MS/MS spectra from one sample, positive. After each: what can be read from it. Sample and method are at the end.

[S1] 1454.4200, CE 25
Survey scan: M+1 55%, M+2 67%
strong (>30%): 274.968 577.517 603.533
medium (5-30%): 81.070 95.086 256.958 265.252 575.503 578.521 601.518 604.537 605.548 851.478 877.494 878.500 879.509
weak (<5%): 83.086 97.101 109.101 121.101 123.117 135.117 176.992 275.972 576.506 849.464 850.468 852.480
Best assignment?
Small ions: 95.086 C7H11+, 81.070 C6H9+. Retention time: 17.1 min.

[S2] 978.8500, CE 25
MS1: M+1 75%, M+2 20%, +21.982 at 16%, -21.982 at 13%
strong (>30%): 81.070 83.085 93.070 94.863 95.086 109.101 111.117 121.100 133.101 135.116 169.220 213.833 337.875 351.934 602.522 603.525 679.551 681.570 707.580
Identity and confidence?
Best ion formula, uncertain: C63H112NO6+. This scan alone may not settle the call. Retention time: 17.2 min.

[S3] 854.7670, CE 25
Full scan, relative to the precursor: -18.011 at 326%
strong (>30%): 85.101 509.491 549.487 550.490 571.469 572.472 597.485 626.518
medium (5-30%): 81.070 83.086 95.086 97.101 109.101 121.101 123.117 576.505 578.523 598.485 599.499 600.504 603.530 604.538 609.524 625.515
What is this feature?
Small ions: 123.117 C9H15+, 121.101 C9H13+, 109.101 C8H13+, 97.101 C7H13+, 95.086 C7H11+, 85.101 C6H13+, 83.086 C6H11+, 81.070 C6H9+. Retention time: 17.2 min.

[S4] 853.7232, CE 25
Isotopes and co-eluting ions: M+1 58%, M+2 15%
strong (>30%): 853.723 [C53H98NaO6+ precursor]
medium (5-30%): 549.487 571.468
weak (<5%): 81.070 [C6H9+] 83.086 [C6H11+] 95.086 [C7H11+] 97.101 [C7H13+] 109.101 [C8H13+] 265.252 [C18H33O+] 575.503 577.517 [C35H70NaO4+] 597.484 [C37H66NaO4+] 599.500 [C37H68NaO4+] 603.534 625.516 [C39H70NaO4+]
What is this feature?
Composition C53H98NaO6+; not identified further. Class: Glycerolipids. Confidence 0.97. Retention time: 17.2 min.

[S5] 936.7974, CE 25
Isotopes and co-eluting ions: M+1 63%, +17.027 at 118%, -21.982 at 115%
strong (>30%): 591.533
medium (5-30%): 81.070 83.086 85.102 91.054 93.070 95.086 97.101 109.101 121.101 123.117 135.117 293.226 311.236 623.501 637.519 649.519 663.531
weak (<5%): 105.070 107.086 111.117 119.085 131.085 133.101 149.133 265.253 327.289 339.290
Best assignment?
Composition C60H106NO6+; not identified further. Retention time: 17.2 min.

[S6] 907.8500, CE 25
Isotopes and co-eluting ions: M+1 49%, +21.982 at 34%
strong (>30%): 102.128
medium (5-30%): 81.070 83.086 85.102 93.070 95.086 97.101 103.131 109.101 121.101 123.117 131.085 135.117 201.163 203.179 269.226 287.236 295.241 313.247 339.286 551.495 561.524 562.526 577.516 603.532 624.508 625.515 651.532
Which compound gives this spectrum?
Small ions: 135.117 C10H15+, 131.085 C10H11+, 123.117 C9H15+, 121.101 C9H13+, 109.101 C8H13+, 102.128 C6H16N+, 97.101 C7H13+, 95.086 C7H11+, 93.070 C7H9+, 85.102 C6H13+, 83.086 C6H11+, 81.070 C6H9+. Retention time: 17.2 min.

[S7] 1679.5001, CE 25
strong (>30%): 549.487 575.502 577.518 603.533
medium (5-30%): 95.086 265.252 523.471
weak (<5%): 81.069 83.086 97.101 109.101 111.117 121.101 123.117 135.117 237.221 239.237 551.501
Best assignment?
Composition C106H200NO12+; not identified further. This ion alone may not settle the call. Some main peaks are unassigned, so the spectrum may be mixed. Retention time: 17.3 min.

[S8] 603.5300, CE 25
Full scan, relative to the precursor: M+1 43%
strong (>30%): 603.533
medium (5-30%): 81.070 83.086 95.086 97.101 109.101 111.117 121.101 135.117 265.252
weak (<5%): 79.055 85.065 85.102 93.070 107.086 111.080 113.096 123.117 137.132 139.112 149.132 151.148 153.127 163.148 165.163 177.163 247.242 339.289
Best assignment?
Small ions: 163.148 C12H19+, 151.148 C11H19+, 149.132 C11H17+, 139.112 C9H15O+, 137.132 C10H17+, 135.117 C10H15+, 123.117 C9H15+, 121.101 C9H13+, 113.096 C7H13O+, 111.117 C8H15+, 111.080 C7H11O+, 109.101 C8H13+, 107.086 C8H11+, 97.101 C7H13+, 95.086 C7H11+, 93.070 C7H9+, 85.102 C6H13+, 85.065 C5H9O+, 83.086 C6H11+, 81.070 C6H9+, 79.055 C6H7+. Retention time: 17.3 min.

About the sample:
Species: Homo sapiens
Acquired on: ABI Sciex 6600 TripleTOF
Strain: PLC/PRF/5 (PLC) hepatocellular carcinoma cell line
Material: Cultured cells
Genotype: circLARP2 knockout
Sample: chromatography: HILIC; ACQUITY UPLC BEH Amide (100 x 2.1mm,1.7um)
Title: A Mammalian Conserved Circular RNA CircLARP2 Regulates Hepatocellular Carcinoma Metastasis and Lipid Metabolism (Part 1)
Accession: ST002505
